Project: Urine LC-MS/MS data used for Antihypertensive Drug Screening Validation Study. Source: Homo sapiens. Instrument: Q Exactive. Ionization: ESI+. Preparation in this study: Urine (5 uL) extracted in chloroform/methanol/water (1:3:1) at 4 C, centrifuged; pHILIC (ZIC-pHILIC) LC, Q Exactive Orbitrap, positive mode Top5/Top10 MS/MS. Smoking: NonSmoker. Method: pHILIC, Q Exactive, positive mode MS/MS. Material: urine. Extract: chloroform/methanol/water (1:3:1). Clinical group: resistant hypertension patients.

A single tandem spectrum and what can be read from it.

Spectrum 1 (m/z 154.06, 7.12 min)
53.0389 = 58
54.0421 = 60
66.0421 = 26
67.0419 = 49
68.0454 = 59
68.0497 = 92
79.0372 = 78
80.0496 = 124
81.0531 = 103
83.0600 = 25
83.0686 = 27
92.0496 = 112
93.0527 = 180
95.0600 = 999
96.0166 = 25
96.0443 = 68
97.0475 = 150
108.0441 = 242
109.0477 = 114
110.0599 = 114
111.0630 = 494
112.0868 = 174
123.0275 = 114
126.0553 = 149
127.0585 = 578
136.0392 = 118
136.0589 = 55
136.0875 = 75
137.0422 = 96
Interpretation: Small ions: 126.0553 C6H8NO2+, 110.0599 C6H8NO+, 108.0441 C6H6NO+, 96.0443 C5H6NO+, 95.0600 C5H7N2+, 80.0496 C5H6N+, 68.0497 C4H6N+, 53.0389 C4H5+.
